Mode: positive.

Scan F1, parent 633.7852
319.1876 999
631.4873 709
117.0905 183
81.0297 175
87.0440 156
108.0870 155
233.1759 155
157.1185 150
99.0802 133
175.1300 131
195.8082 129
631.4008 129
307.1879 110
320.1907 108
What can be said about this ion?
Fragments with one fitting formula: 87.0440 C4H7O2+. Eluted at 9.8 min.

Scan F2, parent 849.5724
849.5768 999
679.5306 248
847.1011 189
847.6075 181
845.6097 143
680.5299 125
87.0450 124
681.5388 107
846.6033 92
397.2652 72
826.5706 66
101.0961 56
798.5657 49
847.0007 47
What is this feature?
Fragments with one fitting formula: 101.0961 C6H13O+. Eluted at 9.8 min.

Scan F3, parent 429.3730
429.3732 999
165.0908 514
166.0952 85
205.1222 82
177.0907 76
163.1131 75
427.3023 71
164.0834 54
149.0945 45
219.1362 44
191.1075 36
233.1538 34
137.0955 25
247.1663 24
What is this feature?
Composition C29H49O2+; not identified further. This scan alone may not settle the call. (p = 0.97). Eluted at 9.7 min.
Annotated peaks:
  429.3732 precursor
  233.1538 C15H21O2+
  205.1222 C13H17O2+
  177.0907 C11H13O2+
  165.0908 C10H13O2+
  164.0834 C10H12O2+•
  137.0955 C9H13O+

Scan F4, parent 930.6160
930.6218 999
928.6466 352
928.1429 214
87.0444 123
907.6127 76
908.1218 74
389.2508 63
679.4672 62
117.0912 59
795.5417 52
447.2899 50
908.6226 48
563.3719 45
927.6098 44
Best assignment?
Fragments with one fitting formula: 117.0912 C6H13O2+, 87.0444 C4H7O2+. Eluted at 9.6 min.

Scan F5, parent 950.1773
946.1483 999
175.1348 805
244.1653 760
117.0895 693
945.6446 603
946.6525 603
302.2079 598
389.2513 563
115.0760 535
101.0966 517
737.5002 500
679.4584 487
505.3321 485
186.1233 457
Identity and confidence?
Fragments with one fitting formula: 115.0760 C6H11O2+, 101.0966 C6H13O+. Eluted at 9.8 min.

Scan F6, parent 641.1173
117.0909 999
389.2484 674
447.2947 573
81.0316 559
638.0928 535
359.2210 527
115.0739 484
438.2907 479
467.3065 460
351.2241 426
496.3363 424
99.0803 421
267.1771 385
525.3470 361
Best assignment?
Ion formula probably C30H25O16+. This scan alone may not settle the call. Much of the strong signal is not assigned to this ion. Eluted at 9.8 min.

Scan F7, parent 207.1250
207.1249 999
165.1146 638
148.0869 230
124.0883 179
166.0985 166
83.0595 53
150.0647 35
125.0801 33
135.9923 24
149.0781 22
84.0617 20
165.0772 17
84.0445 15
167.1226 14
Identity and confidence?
C10H15N4O+; most likely C10H14N4O as [M+H]+. No structure assigned. Eluted at 9.6 min.

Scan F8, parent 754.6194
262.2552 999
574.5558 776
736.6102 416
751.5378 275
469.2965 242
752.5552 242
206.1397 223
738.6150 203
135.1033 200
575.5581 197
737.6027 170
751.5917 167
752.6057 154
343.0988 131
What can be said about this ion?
Composition C44H84NO8+; not identified further. Eluted at 9.8 min.

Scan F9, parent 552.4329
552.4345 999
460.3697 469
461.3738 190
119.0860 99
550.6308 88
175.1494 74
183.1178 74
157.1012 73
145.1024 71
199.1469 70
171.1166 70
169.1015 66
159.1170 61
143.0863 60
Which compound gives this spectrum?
Fragments with one fitting formula: 171.1166 C13H15+, 169.1015 C13H13+, 159.1170 C12H15+, 157.1012 C12H13+, 143.0863 C11H11+, 119.0860 C9H11+. Eluted at 9.8 min.

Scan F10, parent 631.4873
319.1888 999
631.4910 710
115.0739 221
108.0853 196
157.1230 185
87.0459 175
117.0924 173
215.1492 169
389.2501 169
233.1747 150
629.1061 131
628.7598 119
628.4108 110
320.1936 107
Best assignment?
Fragments with one fitting formula: 157.1230 C9H17O2+. Eluted at 9.8 min.

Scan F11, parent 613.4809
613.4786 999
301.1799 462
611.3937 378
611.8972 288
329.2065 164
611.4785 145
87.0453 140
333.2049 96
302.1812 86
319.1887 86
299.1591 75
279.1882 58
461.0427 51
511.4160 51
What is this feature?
Ion formula probably C39H65O5+. This scan alone may not settle the call. Eluted at 9.8 min.

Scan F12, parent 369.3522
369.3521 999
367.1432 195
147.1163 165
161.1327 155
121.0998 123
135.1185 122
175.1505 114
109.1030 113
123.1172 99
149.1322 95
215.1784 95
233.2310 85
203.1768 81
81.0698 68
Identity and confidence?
Composition C27H45+; not identified further. This scan alone may not settle the call. Eluted at 9.6 min.

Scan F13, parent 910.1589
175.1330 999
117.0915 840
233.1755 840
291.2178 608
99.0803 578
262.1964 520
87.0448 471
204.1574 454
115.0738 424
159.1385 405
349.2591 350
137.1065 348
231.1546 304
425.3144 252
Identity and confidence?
Fragments with one fitting formula: 159.1385 C9H19O2+, 137.1065 C8H13N2+, 117.0915 C6H13O2+, 87.0448 C4H7O2+. Eluted at 9.6 min.

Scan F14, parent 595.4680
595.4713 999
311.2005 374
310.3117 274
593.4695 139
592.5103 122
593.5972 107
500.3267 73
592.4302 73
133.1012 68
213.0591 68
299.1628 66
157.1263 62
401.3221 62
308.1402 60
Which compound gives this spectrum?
Ion formula probably C39H63O4+. This scan alone may not settle the call. Eluted at 9.8 min.

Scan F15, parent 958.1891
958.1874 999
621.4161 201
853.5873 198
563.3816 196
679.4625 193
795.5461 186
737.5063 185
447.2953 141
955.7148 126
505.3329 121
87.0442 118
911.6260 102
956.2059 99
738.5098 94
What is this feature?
Fragments with one fitting formula: 87.0442 C4H7O2+. Eluted at 9.8 min.

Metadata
Species: Homo sapiens
Acquired on: maXis
Study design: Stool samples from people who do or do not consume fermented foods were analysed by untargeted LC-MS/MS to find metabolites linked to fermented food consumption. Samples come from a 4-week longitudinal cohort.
Sample: material: feces
Project: Danone fermentation study
